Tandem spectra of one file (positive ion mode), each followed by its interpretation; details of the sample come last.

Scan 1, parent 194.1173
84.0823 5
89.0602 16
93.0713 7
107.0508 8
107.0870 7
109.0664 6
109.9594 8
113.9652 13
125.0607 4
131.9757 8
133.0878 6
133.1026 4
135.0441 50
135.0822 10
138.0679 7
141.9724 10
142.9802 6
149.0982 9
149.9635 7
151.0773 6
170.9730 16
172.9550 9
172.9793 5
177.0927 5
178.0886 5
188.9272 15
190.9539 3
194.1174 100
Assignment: Ion formula C11H16NO2+; adduct and structure open. RT = 1.1 min

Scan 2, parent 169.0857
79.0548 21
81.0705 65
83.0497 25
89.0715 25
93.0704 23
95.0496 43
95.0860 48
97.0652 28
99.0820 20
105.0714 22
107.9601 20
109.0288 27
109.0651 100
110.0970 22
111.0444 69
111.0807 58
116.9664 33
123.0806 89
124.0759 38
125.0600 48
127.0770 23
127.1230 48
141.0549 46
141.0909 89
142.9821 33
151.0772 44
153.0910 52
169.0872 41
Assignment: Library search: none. No confident formula. Neutral losses: CO to 141.0909, C2H4 to 141.0549, C2H4O2 to 109.0651, C2H2O3 to 95.0860. Small ions: 125.0600 C7H9O2+, 111.0807 C7H11O+, 111.0444 C6H7O2+, 109.0651 C7H9O+, 109.0288 C6H5O2+, 97.0652 C6H9O+, 95.0860 C7H11+, 95.0496 C6H7O+, 93.0704 C7H9+, 89.0715 C3H9N2O+, 83.0497 C5H7O+, 81.0705 C6H9+, 79.0548 C6H7+. RT = 0.7 min

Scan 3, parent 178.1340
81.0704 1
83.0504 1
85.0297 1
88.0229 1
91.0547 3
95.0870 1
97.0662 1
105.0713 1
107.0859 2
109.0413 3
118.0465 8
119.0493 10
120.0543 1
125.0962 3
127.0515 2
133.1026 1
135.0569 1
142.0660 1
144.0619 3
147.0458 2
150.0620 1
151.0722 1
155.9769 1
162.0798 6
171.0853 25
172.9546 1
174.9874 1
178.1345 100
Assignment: Best ion formula, uncertain: C10H16N3+. This spectrum alone may not be enough to confirm it. RT = 1.0 min

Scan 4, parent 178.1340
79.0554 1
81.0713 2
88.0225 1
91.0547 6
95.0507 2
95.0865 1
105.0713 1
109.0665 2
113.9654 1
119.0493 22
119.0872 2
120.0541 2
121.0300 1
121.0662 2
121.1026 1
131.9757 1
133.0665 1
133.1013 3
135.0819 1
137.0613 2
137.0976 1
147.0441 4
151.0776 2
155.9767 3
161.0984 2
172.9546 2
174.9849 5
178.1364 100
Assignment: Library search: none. No confident formula. Small ions: 133.1013 C10H13+, 91.0547 C7H7+. Possible markers: 91.0547 (benzyl or tropylium). RT = 1.5 min

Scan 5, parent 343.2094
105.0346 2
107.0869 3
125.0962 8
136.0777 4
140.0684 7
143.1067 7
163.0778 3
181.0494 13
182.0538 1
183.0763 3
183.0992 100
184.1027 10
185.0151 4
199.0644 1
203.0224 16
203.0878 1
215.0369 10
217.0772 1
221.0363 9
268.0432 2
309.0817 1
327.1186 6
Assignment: Best ion formula, uncertain: C16H32NaO6+. RT = 1.0 min.
Peak assignments: 183.0992 = C8H16NaO3+ (C8H16O3 lost) | 143.1067 = C8H15O2+

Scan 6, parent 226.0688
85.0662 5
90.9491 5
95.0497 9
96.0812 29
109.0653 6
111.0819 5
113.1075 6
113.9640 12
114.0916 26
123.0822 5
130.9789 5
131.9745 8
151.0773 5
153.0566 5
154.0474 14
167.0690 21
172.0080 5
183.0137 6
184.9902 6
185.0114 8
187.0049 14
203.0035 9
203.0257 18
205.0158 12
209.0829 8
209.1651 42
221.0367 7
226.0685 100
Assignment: Best ion formula, uncertain: C8H13NNaO5+. Another ion of the same compound would help confirm this. RT = 0.9 min

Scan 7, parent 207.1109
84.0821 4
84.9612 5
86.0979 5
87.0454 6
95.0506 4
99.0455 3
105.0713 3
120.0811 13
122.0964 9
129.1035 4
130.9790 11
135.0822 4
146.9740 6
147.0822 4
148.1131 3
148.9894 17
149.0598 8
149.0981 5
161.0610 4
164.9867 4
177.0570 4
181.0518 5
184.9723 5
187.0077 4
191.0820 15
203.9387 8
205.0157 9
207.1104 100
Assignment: Best ion formula, uncertain: C9H16N2NaO2+. Another ion of the same compound would help confirm this. RT = 0.7 min

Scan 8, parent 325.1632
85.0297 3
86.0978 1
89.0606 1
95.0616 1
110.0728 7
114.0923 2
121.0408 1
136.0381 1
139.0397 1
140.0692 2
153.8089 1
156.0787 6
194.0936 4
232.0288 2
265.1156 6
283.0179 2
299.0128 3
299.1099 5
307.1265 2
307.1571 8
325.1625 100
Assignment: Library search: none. No confident formula. Small ions: 114.0923 C6H12NO+, 89.0606 C4H9O2+. Possible markers: 89.0606 (polyethylene glycol unit). RT = 1.1 min

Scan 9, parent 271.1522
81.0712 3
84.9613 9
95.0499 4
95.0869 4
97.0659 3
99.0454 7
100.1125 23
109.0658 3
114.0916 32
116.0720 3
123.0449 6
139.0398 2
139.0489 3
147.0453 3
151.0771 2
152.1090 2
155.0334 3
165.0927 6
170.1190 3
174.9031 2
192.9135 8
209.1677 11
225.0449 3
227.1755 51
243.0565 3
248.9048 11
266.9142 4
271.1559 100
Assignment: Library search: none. No confident formula. Small ions: 114.0916 C6H12NO+, 100.1125 C6H14N+. RT = 1.2 min

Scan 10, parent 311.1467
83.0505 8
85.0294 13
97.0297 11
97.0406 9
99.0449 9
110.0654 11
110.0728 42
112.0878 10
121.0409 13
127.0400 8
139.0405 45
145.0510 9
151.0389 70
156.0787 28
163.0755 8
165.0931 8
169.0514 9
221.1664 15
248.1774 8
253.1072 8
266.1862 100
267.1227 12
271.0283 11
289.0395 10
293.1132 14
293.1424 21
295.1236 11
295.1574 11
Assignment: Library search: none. No confident formula. Small ions: 127.0400 C6H7O3+, 99.0449 C5H7O2+, 97.0406 C4H5N2O+, 85.0294 C4H5O2+. RT = 1.4 min

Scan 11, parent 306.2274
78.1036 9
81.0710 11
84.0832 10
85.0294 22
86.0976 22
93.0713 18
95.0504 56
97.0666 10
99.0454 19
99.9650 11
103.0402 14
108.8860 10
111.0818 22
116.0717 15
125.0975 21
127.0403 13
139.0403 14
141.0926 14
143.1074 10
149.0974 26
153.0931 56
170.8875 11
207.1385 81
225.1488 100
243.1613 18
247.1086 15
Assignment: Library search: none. No confident formula. Small ions: 143.1074 C8H15O2+, 116.0717 C5H10NO2+, 85.0294 C4H5O2+. RT = 1.4 min

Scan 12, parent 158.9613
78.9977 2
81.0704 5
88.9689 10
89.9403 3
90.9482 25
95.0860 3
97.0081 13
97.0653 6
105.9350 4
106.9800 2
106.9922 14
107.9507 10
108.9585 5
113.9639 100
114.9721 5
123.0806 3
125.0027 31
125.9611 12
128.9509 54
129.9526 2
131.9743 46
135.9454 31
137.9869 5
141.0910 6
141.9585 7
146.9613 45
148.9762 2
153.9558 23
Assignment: Likely inorganic or metal-containing ion. RT = 1.5 min

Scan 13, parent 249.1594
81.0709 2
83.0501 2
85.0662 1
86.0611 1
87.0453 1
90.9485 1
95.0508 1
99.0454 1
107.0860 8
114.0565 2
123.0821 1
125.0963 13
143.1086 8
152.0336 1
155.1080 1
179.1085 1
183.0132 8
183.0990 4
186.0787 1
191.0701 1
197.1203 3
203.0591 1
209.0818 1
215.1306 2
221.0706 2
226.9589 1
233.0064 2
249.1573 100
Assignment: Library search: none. No confident formula. Small ions: 107.0860 C8H11+, 83.0501 C5H7O+, 81.0709 C6H9+. RT = 0.9 min

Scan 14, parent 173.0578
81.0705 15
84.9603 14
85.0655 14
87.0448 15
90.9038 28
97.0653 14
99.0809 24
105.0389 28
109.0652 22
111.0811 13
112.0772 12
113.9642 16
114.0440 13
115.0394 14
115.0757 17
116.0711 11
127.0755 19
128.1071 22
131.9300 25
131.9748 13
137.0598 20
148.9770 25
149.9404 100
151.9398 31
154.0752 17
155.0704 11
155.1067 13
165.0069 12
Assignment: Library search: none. No confident formula. Small ions: 115.0394 C5H7O3+, 109.0652 C7H9O+, 97.0653 C6H9O+, 87.0448 C4H7O2+, 85.0655 C5H9O+, 81.0705 C6H9+. RT = 0.7 min

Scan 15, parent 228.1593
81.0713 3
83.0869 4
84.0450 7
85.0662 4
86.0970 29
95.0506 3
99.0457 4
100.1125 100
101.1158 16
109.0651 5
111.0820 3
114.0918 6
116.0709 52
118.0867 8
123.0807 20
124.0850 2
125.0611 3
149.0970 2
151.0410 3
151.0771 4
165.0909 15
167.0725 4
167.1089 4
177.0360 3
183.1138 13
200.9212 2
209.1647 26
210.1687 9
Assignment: C12H22NO3+; most likely C12H21NO3 as [M+H]+. No structure assigned. RT = 1.3 min.
Peak assignments: 165.0909 = C10H13O2+ (C2H9NO lost) | 118.0867 = C5H12NO2+ (C7H10O lost) | 116.0709 = C5H10NO2+ (C7H12O lost) | 114.0918 = C6H12NO+ (C6H10O2 lost) | 109.0651 = C7H9O+ (C5H13NO2 lost) | 100.1125 = C6H14N+ (C6H8O3 lost) | 86.0970 = C5H12N+ (C7H10O3 lost) | 84.0450 = C4H6NO+ (C8H16O2 lost)

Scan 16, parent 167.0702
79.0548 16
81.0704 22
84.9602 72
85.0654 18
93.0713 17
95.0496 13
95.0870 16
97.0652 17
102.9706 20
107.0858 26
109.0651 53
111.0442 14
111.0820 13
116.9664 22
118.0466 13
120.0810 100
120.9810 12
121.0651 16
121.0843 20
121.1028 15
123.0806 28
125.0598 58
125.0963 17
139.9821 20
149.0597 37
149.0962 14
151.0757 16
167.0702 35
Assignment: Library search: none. No confident formula. Neutral losses: H2O to 149.0597, C2H2O to 125.0598, CH2O2 to 121.0651, C3H2O3 to 81.0704. Small ions: 109.0651 C7H9O+, 107.0858 C8H11+, 97.0652 C6H9O+, 95.0496 C6H7O+, 85.0654 C5H9O+, 81.0704 C6H9+, 79.0548 C6H7+. RT = 1.0 min

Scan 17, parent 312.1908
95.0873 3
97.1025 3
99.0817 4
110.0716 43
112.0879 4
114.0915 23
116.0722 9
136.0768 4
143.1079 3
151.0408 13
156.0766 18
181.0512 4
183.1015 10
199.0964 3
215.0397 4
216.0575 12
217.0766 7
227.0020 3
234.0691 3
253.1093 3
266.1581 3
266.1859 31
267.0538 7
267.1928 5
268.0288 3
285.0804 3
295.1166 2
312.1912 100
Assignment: C15H26N3O4+; most likely C15H25N3O4 as [M+H]+. No structure assigned. Class: Carboxylic acids and derivatives. RT = 1.1 min.
Peak assignments: 312.1912 = C15H26N3O4+ precursor | 266.1859 = C14H24N3O2+ (CH2O2 lost) | 199.0964 = C10H15O4+ (C5H11N3 lost) | 183.1015 = C10H15O3+ (C5H11N3O lost) | 156.0766 = C6H10N3O2+ (C9H16O2 lost) | 136.0768 = C8H10NO+ (C7H16N2O3 lost) | 114.0915 = C6H12NO+ (C9H14N2O3 lost) | 112.0879 = C5H10N3+ | 110.0716 = C5H8N3+

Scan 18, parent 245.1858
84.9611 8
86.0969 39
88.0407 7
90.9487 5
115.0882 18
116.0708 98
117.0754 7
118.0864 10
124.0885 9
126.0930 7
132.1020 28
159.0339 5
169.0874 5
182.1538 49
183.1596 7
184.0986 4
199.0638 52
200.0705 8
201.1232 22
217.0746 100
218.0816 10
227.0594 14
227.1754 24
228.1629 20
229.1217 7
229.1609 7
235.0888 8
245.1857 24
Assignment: C12H25N2O3+; most likely C12H24N2O3 as [M+H]+. No structure assigned. RT = 0.9 min.
Peak assignments: 245.1857 = C12H25N2O3+ precursor | 227.1754 = C12H23N2O2+ (H2O lost) | 201.1232 = C9H17N2O3+ (C3H8 lost) | 182.1538 = C11H20NO+ (CH5NO2 lost) | 132.1020 = C6H14NO2+ (C6H11NO lost) | 118.0864 = C5H12NO2+ (C7H13NO lost) | 116.0708 = C5H10NO2+ (C7H15NO lost) | 86.0969 = C5H12N+ (C7H13NO3 lost)

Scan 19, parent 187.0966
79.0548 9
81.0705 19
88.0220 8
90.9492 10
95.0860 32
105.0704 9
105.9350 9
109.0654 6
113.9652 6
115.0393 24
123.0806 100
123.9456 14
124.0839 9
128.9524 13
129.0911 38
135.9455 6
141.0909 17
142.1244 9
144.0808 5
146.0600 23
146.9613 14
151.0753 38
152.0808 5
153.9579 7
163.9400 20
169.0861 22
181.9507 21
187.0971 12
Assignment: C9H15O4+; most likely C9H14O4 as [M+H]+. No structure assigned. RT = 1.5 min.
Peak assignments: 187.0971 = C9H15O4+ precursor | 169.0861 = C9H13O3+ (H2O lost) | 151.0753 = C9H11O2+ (2 H2O lost) | 141.0909 = C8H13O2+ (CH2O2 lost) | 129.0911 = C7H13O2+ (C2H2O2 lost) | 115.0393 = C5H7O3+ (C4H8O lost) | 109.0654 = C7H9O+ (C2H6O3 lost) | 105.0704 = C8H9+ (CH6O4 lost) | 95.0860 = C7H11+ (C2H4O4 lost) | 81.0705 = C6H9+ (C3H6O4 lost) | 79.0548 = C6H7+ (C3H8O4 lost)

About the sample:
Listed for the study as a whole: Homo sapiens, environmental samples
Mass spectrometer: Orbitrap (Q-Exactive)
Study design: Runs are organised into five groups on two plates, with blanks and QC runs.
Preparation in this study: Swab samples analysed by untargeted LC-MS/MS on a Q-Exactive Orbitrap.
Material: swab
MassIVE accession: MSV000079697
